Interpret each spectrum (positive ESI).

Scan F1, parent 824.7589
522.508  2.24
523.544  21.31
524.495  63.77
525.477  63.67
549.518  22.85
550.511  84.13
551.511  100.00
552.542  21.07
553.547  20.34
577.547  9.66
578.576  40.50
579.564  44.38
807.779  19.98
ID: Best ion formula, uncertain: C51H100NO6+. What was isolated is the M+2 isotope of that ion. tR 27.5 min.

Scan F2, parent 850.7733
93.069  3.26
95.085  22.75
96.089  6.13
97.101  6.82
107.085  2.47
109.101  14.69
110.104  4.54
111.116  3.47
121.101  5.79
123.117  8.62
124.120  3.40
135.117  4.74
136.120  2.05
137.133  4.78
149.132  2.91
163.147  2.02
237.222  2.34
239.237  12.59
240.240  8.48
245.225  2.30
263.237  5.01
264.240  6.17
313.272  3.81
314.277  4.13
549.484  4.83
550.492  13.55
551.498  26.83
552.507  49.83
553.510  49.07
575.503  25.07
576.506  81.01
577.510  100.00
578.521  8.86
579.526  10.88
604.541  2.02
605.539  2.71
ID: Ion formula C53H102NO6+; adduct and structure open. What was isolated is the M+2 isotope of that ion. tR 27.6 min.

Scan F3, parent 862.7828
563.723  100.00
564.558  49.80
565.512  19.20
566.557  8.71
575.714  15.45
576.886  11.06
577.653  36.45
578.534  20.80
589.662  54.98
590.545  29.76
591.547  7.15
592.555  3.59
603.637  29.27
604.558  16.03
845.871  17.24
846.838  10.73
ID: Best ion formula, uncertain: C54H104NO6+. tR 27.7 min.

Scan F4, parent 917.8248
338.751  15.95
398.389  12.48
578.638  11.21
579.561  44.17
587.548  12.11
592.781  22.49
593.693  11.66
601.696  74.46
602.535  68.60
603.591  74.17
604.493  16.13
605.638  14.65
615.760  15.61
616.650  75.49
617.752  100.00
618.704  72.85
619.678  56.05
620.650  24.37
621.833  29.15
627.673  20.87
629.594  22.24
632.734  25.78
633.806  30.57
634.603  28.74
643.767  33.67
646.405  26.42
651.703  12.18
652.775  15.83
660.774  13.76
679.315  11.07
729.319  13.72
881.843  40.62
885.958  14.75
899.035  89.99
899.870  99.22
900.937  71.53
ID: Best ion formula, uncertain: C57H109N2O6+. This scan alone may not settle the call. tR 28.0 min.

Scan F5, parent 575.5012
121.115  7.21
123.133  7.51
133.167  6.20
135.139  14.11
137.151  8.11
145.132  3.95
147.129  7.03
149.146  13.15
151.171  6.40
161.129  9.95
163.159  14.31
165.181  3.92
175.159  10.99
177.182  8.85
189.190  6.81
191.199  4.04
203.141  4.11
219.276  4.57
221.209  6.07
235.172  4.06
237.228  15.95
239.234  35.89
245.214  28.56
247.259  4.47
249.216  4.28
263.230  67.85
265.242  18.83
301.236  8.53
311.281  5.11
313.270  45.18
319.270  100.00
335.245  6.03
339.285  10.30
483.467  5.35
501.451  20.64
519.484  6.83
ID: Best ion formula, uncertain: C37H67O4+. This scan alone may not settle the call. Much of the strong signal is not assigned to this ion. tR 27.6 min.

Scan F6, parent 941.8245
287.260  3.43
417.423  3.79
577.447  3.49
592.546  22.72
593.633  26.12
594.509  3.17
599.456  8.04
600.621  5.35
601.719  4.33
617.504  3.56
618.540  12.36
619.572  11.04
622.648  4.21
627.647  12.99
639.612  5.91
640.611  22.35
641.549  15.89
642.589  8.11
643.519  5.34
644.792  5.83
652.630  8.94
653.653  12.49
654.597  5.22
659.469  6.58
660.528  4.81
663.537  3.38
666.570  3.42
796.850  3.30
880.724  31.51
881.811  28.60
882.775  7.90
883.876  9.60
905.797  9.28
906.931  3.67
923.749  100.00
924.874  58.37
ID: Ion formula C59H109N2O6+; adduct and structure open. Another ion of the same compound would help confirm this. tR 27.7 min.

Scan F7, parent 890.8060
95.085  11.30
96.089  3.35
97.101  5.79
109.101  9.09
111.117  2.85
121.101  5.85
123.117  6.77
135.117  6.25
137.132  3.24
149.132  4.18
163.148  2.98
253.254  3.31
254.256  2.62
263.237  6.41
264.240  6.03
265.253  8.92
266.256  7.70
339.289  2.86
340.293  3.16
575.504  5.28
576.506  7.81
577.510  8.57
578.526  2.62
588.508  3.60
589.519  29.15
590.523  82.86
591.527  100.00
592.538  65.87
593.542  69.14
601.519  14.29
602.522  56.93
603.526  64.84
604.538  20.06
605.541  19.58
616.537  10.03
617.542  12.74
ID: Best ion formula, uncertain: C56H106NO6+. What was isolated is the M+2 isotope of that ion. tR 27.8 min.

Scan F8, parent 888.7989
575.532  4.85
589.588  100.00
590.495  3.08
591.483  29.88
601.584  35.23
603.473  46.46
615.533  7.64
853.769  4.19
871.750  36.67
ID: Best ion formula, uncertain: C56H106NO6+. tR 27.7 min.

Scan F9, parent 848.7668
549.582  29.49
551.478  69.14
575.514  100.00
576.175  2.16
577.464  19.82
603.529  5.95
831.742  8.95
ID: Best ion formula, uncertain: C53H102NO6+. tR 27.6 min.
Peak assignments: 831.742 = C53H99O6+ (NH3 lost)

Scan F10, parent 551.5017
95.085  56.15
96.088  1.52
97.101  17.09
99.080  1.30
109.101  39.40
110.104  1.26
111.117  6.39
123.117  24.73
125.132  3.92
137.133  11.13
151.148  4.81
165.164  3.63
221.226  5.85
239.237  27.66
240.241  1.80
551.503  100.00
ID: Ion formula C35H67O4+; adduct and structure open. tR 28.1 min.
Peak assignments: 551.503 = C35H67O4+ precursor; 239.237 = C16H31O+; 221.226 = C16H29+; 165.164 = C12H21+; 151.148 = C11H19+; 137.133 = C10H17+; 125.132 = C9H17+; 123.117 = C9H15+; 111.117 = C8H15+; 109.101 = C8H13+; 97.101 = C7H13+; 95.085 = C7H11+

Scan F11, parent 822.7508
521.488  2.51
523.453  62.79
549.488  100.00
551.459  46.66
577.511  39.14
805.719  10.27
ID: Likely formula C51H96O6 ([M+NH4]+, ion C51H100NO6+). tR 27.6 min.

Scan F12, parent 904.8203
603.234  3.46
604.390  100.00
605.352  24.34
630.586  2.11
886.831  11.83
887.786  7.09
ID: Best ion formula, uncertain: C57H108NO6+. What was isolated is the M+2 isotope of that ion. tR 28.0 min.

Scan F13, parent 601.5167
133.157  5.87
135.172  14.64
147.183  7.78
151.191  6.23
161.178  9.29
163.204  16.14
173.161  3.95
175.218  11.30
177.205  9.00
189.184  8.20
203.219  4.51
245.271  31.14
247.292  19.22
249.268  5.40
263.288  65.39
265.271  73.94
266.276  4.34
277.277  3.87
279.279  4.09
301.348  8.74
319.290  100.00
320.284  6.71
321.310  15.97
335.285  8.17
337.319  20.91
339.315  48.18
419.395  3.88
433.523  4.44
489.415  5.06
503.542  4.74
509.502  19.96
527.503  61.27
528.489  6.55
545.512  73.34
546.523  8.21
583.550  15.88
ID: Best ion formula, uncertain: C39H69O4+. This scan alone may not settle the call. Much of the strong signal is not assigned to this ion. tR 27.6 min.

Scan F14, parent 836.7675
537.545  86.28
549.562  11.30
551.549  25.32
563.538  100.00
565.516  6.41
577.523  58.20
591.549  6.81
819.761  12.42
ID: Likely formula C52H98O6 ([M+NH4]+, ion C52H102NO6+). tR 27.8 min.

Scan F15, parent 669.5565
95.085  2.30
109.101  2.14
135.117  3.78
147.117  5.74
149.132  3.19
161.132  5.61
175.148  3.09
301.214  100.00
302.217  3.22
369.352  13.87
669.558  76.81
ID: A weak lead: CE 18:3, C45H74O2, [M+Na]+. tR 27.9 min.
Peak assignments: 669.558 = C45H74NaO2+ precursor; 369.352 = C27H45+; 301.214 = C18H30NaO2+; 161.132 = C12H17+; 147.117 = C11H15+

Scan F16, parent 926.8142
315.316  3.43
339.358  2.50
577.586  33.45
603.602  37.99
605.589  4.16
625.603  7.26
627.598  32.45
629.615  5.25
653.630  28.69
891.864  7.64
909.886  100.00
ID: Best ion formula, uncertain: C59H108NO6+. Much of the strong signal is not assigned to this ion. tR 27.8 min.

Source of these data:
Sample origin: Homo sapiens
Method: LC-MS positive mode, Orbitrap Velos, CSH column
Material: plasma
Extract: modified Folch chloroform/methanol
Dataset: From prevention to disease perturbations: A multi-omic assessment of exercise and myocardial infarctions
